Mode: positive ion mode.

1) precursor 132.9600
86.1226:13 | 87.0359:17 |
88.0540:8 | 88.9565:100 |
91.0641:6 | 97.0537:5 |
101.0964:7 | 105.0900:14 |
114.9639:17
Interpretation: Reads as inorganic or metal-containing ion. A better scan would help confirm this. Confidence 0.78. tR 7.2 min.

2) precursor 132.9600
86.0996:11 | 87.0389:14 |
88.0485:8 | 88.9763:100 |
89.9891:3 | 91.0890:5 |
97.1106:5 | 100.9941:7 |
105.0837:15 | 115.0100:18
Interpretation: Reads as inorganic or metal-containing ion. A better scan would help confirm this. Confidence 0.78. tR 7.1 min.

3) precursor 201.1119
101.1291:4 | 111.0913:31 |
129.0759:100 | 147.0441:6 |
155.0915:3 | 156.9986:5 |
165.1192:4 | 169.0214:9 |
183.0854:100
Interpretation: Ion formula probably C10H17O4+. A better scan would help confirm this. Much of the strong signal is not assigned to this ion. tR 7.1 min.

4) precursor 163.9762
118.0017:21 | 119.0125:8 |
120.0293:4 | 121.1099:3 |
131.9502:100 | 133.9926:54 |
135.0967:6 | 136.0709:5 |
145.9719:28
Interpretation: Reads as inorganic or metal-containing ion. A better scan would help confirm this. Confidence 0.76. tR 7.2 min.

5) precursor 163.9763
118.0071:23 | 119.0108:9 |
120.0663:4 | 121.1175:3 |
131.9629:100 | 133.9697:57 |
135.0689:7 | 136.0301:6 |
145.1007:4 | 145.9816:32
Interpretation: Likely iron adduct ion: FeC3H8O4+. A better scan would help confirm this. Confidence 0.89. tR 7.2 min.

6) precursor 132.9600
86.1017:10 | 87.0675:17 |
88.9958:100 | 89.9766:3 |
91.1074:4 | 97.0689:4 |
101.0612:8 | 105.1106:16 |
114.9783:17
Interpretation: Reads as inorganic or metal-containing ion. A better scan would help confirm this. Confidence 0.78. tR 7.2 min.

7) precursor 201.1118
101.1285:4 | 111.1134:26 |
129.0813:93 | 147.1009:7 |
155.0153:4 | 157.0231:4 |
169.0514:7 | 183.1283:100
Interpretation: Ion formula probably C10H17O4+. A better scan would help confirm this. Much of the strong signal is not assigned to this ion. tR 7.2 min.

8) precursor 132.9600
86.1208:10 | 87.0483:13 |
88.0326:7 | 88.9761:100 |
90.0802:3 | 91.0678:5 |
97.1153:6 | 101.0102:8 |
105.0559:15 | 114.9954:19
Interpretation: Reads as inorganic or metal-containing ion. A better scan would help confirm this. Confidence 0.78. tR 7.2 min.

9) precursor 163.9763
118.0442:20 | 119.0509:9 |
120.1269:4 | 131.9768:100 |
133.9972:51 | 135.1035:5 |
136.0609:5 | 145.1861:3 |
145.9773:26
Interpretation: Reads as inorganic or metal-containing ion. A better scan would help confirm this. Confidence 0.76. tR 7.2 min.

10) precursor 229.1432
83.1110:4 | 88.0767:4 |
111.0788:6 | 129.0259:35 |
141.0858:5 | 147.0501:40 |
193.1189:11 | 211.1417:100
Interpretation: Ion formula probably C12H21O4+. A better scan would help confirm this. Much of the strong signal is not assigned to this ion. tR 7.1 min.

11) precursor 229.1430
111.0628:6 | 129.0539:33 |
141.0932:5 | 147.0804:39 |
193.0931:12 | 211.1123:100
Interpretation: Ion formula probably C12H21O4+. A better scan would help confirm this. Much of the strong signal is not assigned to this ion. tR 7.2 min.

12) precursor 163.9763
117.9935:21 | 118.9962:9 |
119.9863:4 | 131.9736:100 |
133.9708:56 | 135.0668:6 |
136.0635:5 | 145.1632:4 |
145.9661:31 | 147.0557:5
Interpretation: Reads as inorganic or metal-containing ion. A better scan would help confirm this. Confidence 0.68. tR 7.1 min.

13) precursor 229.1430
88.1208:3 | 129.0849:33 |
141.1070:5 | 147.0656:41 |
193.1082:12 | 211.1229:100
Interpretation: The ion is C12H21O4+. A better scan would help confirm this. Much of the strong signal is not assigned to this ion. tR 7.2 min.

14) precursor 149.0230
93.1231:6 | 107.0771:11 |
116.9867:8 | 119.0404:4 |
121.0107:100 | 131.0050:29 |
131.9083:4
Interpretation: Ion formula probably C8H5O3+. A better scan would help confirm this. Much of the strong signal is not assigned to this ion. tR 7.2 min.

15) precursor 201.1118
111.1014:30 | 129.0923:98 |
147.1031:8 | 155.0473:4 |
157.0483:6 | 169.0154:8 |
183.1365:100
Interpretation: Ion formula probably C10H17O4+. A better scan would help confirm this. tR 7.2 min.

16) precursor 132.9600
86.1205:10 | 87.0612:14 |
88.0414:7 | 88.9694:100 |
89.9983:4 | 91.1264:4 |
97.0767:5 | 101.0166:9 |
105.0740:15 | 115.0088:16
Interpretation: Reads as inorganic or metal-containing ion. A better scan would help confirm this. Confidence 0.78. tR 7.3 min.

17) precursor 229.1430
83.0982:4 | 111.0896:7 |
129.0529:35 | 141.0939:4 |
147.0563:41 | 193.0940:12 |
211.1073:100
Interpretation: Ion formula probably C12H21O4+. A better scan would help confirm this. Much of the strong signal is not assigned to this ion. tR 7.2 min.

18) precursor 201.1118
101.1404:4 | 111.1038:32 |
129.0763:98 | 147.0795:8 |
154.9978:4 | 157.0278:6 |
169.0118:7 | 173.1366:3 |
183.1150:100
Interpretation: Ion formula probably C10H17O4+. A better scan would help confirm this. Much of the strong signal is not assigned to this ion. tR 7.2 min.

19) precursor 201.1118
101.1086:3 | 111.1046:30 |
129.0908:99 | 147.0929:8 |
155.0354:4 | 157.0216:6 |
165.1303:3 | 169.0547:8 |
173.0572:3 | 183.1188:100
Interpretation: Ion formula probably C10H17O4+. A better scan would help confirm this. Much of the strong signal is not assigned to this ion. tR 7.2 min.

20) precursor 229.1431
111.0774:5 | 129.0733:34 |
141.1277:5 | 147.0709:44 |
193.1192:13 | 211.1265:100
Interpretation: Ion formula probably C12H21O4+. Much of the strong signal is not assigned to this ion. tR 7.2 min.

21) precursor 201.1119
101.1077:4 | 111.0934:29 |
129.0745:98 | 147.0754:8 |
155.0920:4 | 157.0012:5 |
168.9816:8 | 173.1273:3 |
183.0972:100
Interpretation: Ion formula probably C10H17O4+. A better scan would help confirm this. Much of the strong signal is not assigned to this ion. tR 7.2 min.

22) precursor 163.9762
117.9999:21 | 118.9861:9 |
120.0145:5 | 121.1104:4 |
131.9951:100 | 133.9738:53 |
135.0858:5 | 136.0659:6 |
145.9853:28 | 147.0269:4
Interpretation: Reads as inorganic or metal-containing ion. A better scan would help confirm this. Confidence 0.76. tR 7.2 min.

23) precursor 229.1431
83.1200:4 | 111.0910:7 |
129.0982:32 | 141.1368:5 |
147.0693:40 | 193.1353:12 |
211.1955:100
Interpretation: The ion is C12H21O4+. A better scan would help confirm this. Much of the strong signal is not assigned to this ion. tR 7.1 min.

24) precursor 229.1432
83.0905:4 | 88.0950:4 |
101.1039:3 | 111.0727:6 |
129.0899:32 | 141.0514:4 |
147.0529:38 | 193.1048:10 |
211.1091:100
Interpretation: The ion is C12H21O4+. A better scan would help confirm this. Much of the strong signal is not assigned to this ion. tR 7.2 min.

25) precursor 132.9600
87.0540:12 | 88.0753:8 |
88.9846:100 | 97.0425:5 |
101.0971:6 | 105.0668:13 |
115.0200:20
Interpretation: Reads as inorganic or metal-containing ion. A better scan would help confirm this. Confidence 0.78. tR 7.2 min.

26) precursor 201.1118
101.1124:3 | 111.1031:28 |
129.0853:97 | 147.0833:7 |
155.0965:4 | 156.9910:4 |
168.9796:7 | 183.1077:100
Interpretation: Ion formula probably C10H17O4+. A better scan would help confirm this. Much of the strong signal is not assigned to this ion. tR 7.2 min.

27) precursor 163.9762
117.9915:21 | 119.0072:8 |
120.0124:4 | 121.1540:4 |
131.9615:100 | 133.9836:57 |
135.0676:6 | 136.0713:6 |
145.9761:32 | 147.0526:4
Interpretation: Likely iron adduct ion: FeC3H8O4+. A better scan would help confirm this. Confidence 0.88. tR 7.2 min.

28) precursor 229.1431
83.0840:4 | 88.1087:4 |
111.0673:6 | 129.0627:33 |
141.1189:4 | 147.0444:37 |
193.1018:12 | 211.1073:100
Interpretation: Ion formula probably C12H21O4+. A better scan would help confirm this. Much of the strong signal is not assigned to this ion. tR 7.3 min.

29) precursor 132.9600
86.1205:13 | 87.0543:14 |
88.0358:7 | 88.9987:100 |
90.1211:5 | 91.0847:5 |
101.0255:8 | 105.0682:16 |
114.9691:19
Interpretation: Reads as inorganic or metal-containing ion. A better scan would help confirm this. Confidence 0.78. tR 7.2 min.

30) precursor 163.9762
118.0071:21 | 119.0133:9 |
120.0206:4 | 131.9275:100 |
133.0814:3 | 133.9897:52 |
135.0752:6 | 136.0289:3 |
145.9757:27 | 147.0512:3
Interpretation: Reads as inorganic or metal-containing ion. A better scan would help confirm this. Confidence 0.73. tR 7.2 min.

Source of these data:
Source: Homo sapiens
Instrument: LTQ Orbitrap Velos (Thermo Scientific)
Preparation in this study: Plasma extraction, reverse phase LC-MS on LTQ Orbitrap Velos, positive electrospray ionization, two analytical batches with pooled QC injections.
Material: maternal plasma
Data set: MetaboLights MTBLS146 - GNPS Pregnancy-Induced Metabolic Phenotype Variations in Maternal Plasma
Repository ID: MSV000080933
